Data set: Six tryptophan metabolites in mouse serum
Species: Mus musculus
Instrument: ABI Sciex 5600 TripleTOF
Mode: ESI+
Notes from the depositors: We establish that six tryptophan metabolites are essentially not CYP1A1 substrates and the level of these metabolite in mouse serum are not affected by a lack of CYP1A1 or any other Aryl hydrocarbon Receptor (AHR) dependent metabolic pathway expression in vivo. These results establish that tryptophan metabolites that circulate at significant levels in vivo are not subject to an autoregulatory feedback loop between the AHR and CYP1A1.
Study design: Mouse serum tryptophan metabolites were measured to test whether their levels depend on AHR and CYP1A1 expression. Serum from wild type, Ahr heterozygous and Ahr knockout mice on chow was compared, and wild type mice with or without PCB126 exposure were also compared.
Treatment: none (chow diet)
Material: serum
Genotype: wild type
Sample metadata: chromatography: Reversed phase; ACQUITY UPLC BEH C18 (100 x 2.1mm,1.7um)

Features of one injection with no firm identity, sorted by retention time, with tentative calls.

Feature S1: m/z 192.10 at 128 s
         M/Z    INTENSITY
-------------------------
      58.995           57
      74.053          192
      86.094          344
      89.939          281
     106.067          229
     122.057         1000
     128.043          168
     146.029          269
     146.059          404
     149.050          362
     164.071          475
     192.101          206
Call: Likely inorganic or metal-containing ion. This scan alone may not settle the call.

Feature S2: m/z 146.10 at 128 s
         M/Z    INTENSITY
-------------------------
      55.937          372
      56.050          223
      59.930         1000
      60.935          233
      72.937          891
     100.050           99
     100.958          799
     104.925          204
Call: Likely inorganic or metal-containing ion.

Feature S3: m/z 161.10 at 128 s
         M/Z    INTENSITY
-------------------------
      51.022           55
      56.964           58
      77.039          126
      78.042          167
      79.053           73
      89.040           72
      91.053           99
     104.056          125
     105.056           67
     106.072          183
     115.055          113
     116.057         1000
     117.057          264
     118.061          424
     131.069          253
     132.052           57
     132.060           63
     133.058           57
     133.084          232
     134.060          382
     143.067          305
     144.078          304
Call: Likely inorganic or metal-containing ion. This scan alone may not settle the call.

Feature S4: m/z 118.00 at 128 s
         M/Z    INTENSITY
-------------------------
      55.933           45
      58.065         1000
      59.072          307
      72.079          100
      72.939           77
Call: Likely inorganic or metal-containing ion. This scan alone may not settle the call.

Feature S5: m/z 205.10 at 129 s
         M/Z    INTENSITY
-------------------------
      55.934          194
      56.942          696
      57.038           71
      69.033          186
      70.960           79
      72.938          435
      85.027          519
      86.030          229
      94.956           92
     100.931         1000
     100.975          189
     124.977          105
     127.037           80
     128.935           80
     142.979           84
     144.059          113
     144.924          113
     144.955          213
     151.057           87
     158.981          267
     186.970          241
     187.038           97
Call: Likely inorganic or metal-containing ion. This scan alone may not settle the call.

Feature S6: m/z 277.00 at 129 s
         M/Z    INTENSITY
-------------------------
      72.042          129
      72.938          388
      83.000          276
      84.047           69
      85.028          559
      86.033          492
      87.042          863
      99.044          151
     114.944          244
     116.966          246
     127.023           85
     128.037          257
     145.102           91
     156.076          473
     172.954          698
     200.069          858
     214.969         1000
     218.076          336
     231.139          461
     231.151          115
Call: Likely inorganic or metal-containing ion. This scan alone may not settle the call.

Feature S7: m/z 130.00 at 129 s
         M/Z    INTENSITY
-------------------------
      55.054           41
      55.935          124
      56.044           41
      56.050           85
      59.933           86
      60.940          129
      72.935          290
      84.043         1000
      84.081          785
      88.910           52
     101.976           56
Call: Likely inorganic or metal-containing ion. This scan alone may not settle the call.

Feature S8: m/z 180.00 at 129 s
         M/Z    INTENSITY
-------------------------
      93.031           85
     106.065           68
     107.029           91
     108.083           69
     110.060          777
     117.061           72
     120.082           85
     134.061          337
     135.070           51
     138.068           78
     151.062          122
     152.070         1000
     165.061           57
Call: Likely inorganic or metal-containing ion. This scan alone may not settle the call.

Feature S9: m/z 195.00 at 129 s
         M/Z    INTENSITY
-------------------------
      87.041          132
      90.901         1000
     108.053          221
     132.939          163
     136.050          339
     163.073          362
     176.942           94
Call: Likely inorganic or metal-containing ion. This scan alone may not settle the call.

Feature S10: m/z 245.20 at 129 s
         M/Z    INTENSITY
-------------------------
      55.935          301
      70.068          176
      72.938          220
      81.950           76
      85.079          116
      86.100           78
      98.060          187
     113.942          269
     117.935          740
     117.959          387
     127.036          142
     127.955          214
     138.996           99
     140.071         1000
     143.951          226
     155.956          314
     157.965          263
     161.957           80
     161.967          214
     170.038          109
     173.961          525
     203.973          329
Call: Likely inorganic or metal-containing ion. This scan alone may not settle the call.

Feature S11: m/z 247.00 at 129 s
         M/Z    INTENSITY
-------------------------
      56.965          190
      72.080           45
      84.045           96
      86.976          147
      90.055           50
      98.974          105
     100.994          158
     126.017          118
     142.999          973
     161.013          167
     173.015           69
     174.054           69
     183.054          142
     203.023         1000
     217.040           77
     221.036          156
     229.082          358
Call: Likely inorganic or metal-containing ion. This scan alone may not settle the call.

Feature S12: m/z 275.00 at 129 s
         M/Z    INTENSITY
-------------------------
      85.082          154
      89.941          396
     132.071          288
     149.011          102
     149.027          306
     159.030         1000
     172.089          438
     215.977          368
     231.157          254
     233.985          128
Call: Likely inorganic or metal-containing ion. This scan alone may not settle the call.

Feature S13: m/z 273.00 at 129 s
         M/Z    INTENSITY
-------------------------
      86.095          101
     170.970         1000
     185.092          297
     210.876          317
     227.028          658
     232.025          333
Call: Likely inorganic or metal-containing ion. This scan alone may not settle the call.

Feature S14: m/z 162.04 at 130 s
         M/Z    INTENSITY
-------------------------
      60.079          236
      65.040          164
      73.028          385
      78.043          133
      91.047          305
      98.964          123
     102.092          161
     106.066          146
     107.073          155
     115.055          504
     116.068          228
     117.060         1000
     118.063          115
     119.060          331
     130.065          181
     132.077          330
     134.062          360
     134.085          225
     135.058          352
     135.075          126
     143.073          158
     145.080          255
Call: Low-mass fragments fit 73.028 C3H5O2+.

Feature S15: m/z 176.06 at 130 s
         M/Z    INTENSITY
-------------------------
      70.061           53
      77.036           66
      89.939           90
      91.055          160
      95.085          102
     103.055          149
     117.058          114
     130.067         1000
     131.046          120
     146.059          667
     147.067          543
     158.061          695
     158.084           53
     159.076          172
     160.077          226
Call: Likely inorganic or metal-containing ion. This scan alone may not settle the call.

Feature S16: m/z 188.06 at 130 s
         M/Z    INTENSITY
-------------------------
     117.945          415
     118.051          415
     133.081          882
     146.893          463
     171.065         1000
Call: Likely inorganic or metal-containing ion. This scan alone may not settle the call.

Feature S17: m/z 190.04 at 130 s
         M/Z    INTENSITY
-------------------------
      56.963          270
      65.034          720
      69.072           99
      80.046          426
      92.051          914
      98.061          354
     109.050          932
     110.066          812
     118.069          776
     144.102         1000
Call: Likely inorganic or metal-containing ion. This scan alone may not settle the call.

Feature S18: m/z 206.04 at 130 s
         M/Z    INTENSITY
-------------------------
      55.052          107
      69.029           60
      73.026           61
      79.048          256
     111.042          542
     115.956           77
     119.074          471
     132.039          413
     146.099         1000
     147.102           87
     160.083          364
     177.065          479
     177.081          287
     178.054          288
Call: Likely inorganic or metal-containing ion. This scan alone may not settle the call.

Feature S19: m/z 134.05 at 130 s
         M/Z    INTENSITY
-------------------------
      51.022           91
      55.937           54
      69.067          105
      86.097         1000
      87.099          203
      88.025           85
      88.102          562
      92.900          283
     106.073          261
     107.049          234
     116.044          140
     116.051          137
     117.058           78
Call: Likely inorganic or metal-containing ion. This scan alone may not settle the call.

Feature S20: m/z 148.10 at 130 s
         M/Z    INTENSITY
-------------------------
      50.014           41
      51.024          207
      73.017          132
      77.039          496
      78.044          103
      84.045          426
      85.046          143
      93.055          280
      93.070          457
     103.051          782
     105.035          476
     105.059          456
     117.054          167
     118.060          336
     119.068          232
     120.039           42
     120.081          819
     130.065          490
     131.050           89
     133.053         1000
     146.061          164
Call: Likely inorganic or metal-containing ion. This scan alone may not settle the call.

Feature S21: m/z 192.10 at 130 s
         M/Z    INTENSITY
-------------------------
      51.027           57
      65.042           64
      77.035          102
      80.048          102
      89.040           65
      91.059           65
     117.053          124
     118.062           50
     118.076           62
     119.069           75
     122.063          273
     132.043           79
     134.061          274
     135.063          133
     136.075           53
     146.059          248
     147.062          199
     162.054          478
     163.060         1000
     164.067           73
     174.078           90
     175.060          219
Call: Likely inorganic or metal-containing ion. This scan alone may not settle the call.

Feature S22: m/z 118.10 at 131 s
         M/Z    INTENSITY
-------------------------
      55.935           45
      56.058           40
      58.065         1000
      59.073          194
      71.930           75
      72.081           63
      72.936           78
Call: Unknown.
